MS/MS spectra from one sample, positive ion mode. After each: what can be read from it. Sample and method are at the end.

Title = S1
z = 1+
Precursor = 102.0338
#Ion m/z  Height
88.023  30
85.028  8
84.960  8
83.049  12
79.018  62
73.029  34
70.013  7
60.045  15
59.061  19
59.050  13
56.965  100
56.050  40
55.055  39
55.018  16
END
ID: No confident formula. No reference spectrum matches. Elutes at 0.4 min.

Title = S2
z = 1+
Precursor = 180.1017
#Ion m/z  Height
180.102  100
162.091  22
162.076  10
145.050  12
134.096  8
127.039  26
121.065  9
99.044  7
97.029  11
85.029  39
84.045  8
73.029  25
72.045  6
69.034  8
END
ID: Mass differences fit H2O to 162.091, CH2O2 to 134.096. Low-mass fragments fit 134.096 C9H12N+, 121.065 C8H9O+, 99.044 C5H7O2+, 97.029 C5H5O2+, 85.029 C4H5O2+, 84.045 C4H6NO+, 73.029 C3H5O2+, 72.045 C3H6NO+, 69.034 C4H5O+. No confident formula. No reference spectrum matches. Elutes at 0.5 min.

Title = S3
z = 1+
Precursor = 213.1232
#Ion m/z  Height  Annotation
213.123  42  precursor
195.112  10  C10H15N2O2+ (loss of H2O)
195.077  13
194.117  9
177.102  6  C10H13N2O+ (loss of 2 H2O)
166.086  4
149.060  4  C9H9O2+ (loss of CH8N2O)
131.974  14
125.071  6  C6H9N2O+ (loss of C4H8O2)
116.071  24  C5H10NO2+ (loss of C5H7NO)
113.964  29
112.087  9
72.937  5
70.065  100  C4H8N+
END
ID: [M+H]+ of C10H16N2O3; a weak lead is Pro-Pro, O=C(O)C1CCCN1C(=O)C1CCCN1 or something close to it. Confidence 0.59. Elutes at 0.4 min.
Possible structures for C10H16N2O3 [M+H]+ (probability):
  Pro-Pro, O=C(O)C1CCCN1C(=O)C1CCCN1 (0.59)
  something else (0.41)

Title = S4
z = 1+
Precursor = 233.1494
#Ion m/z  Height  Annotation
233.149  13  precursor
215.139  6  C10H19N2O3+ (loss of H2O)
214.144  3
187.144  27  C9H19N2O2+ (loss of CH2O2)
132.102  35  C6H14NO2+
101.071  6  C4H9N2O+
99.044  4
86.096  28  C5H12N+
84.044  4  C4H6NO+
74.060  100  C3H8NO+
72.081  3
70.065  4  C4H8N+
58.066  4  C3H8N+
56.050  9  C3H6N+
END
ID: Ion C10H21N2O4+, likely [M+H]+ of C10H20N2O4; structure open. Class: Carboxylic acids and derivatives. Confidence 0.96. Elutes at 0.4 min.
Possible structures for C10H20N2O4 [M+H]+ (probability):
  Threonylleucine, CC(C)CC(NC(=O)C(N)C(C)O)C(=O)O (0.30)
  Thr-Ile, CCC(C)C(NC(=O)C(N)C(C)O)C(=O)O (0.10)
  something else (0.60)

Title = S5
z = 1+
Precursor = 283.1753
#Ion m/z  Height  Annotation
265.154  3
239.149  12  C10H23O6+ (loss of C2H4O)
177.112  8  C8H17O4+
169.036  3
152.057  24
150.077  12
136.062  32
133.086  46  C6H13O3+
126.091  19
89.060  100  C4H9O2+
87.044  7  C4H7O2+
74.060  5
73.029  8  C3H5O2+
70.065  8
END
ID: Tentatively Hexaethylene glycol, OCCOCCOCCOCCOCCOCCO (C12H26O7, [M+H]+). Confidence 0.58. Elutes at 0.4 min.
Possible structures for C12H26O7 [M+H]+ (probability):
  Hexaethylene glycol, OCCOCCOCCOCCOCCOCCO (0.58)
  CC(OCCOCCO)OC(C)OCCOCCO (0.04)
  something else (0.38)

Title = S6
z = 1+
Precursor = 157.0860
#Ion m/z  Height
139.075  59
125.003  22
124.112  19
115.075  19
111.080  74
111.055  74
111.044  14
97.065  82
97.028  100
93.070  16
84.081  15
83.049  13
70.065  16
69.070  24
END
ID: Mass differences fit H2O to 139.075, C2H2O to 115.075, CH2O2 to 111.080, C2H4O2 to 97.065. Low-mass fragments fit 115.075 C6H11O2+, 111.080 C7H11O+, 111.055 C5H7N2O+, 111.044 C6H7O2+, 97.065 C6H9O+, 97.028 C5H5O2+, 93.070 C7H9+, 84.081 C5H10N+, 83.049 C5H7O+, 69.070 C5H9+. No confident formula. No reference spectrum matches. Elutes at 0.4 min.

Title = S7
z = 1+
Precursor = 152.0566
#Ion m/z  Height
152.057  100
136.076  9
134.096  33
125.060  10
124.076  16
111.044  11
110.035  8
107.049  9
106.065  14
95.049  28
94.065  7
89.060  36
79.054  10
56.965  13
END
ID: Ion formula C5H6N5O+; adduct and structure open. Elutes at 0.4 min.

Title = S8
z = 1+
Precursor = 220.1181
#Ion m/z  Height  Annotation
220.118  31  precursor
202.107  34  C9H16NO4+ (loss of H2O)
185.081  31  C9H13O4+ (loss of H2O + NH3)
184.097  27  C9H14NO3+ (loss of 2 H2O)
173.129  27
167.070  13  C9H11O3+ (loss of 2 H2O + NH3)
132.102  35  C6H14NO2+ (loss of C3H4O3)
124.076  13  C7H10NO+ (loss of C2H8O4)
116.034  17  C4H6NO3+ from *C(=O)NCCC(=O)O
90.055  100  C3H8NO2+
87.044  20  C4H7O2+
86.097  35  C5H12N+
85.065  15  C5H9O+
60.045  46  C2H6NO+
END
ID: Likely pantothenic acid, CC(C)(CO)C(O)C(=O)NCCC(=O)O (C9H17NO5, [M+H]+). Confidence 0.80. Elutes at 0.4 min.
Possible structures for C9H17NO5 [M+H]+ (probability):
  pantothenic acid, CC(C)(CO)C(O)C(=O)NCCC(=O)O (0.80)
  something else (0.20)

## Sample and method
Source given for the study: environmental samples
Instrument: Q Exactive
Preparation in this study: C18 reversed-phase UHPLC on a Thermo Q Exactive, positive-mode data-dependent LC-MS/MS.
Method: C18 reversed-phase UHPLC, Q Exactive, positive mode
Title: EMP 500 Metabolomics
Repository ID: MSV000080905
